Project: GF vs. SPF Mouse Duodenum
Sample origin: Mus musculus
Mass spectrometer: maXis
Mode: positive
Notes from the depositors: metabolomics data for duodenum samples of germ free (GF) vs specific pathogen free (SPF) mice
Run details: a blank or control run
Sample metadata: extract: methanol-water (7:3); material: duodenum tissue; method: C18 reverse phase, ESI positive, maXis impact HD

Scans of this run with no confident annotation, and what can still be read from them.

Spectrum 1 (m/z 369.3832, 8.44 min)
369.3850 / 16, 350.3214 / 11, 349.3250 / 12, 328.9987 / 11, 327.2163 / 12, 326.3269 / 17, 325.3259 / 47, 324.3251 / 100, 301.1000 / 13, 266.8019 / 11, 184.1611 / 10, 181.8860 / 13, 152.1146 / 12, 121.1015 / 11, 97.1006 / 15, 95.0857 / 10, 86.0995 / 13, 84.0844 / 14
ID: C23H49N2O+; most likely C23H48N2O as [M+H]+. No structure assigned.

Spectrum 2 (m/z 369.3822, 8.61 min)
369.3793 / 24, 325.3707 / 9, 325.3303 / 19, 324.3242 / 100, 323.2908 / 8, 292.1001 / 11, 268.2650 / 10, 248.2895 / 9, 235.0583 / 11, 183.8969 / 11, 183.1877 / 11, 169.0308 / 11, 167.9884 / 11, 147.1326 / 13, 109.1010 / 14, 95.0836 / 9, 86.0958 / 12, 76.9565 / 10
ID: Best ion formula, uncertain: C23H49N2O+. This scan alone may not settle the call.

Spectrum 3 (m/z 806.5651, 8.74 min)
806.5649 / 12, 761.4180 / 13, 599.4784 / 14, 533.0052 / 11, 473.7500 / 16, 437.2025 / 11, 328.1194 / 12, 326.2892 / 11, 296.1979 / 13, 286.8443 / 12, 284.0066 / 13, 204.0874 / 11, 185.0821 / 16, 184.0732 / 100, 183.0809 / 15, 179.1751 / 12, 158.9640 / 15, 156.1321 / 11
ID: C46H81NO8P+; most likely C46H80NO8P as [M+H]+. No structure assigned. Class: Glycerophospholipids. This scan alone may not settle the call. (p = 0.75).
Peak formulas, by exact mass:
- 183.0809 C13H11O+
- 184.0732 C5H15NO4P+
- 204.0874 C8H14NO5+
- 296.1979 C13H31NO4P+
- 328.1194 C18H18NO5+
- 599.4784 C35H68O5P+
- 806.5649 C46H81NO8P+ precursor

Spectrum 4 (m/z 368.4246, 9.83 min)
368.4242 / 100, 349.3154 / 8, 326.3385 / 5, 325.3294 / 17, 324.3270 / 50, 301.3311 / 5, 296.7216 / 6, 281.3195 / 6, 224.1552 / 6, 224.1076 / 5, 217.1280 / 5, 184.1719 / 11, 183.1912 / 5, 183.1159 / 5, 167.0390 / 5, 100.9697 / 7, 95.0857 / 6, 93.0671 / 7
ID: Best ion formula, uncertain: C25H54N+.

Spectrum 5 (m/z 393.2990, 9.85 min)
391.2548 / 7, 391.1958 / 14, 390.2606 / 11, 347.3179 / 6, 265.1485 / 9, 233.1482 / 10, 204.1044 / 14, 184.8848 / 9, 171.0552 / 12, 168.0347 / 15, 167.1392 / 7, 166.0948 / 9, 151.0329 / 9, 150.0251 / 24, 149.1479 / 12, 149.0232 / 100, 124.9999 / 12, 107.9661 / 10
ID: Best ion formula, uncertain: C24H41O4+. Some main peaks are unassigned, so the spectrum may be mixed.

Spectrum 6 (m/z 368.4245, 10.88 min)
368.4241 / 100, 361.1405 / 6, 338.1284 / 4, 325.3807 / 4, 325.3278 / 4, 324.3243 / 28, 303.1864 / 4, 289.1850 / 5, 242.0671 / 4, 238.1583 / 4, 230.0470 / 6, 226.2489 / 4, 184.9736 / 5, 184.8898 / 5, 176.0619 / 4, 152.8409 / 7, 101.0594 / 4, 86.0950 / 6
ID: Best ion formula, uncertain: C25H54N+. This scan alone may not settle the call.

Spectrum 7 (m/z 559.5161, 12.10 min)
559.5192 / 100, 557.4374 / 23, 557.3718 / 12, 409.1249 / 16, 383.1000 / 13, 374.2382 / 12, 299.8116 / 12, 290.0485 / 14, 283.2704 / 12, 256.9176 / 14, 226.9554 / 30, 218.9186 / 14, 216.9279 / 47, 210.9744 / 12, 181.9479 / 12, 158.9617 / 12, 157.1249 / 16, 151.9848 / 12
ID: Reads as inorganic or metal-containing ion. (p = 0.65)

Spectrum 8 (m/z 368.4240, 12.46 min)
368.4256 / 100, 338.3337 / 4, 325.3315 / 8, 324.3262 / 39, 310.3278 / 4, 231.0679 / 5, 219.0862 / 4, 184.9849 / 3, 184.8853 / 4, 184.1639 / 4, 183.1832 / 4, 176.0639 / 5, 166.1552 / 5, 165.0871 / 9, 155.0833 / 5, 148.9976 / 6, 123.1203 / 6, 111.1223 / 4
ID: Best ion formula, uncertain: C25H54N+. This scan alone may not settle the call.

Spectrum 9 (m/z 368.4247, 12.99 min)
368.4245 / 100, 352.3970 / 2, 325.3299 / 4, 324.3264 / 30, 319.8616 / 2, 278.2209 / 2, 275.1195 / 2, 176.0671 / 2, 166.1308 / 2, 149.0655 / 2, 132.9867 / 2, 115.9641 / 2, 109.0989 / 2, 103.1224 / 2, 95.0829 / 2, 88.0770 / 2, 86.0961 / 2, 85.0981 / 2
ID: Best ion formula, uncertain: C25H54N+.
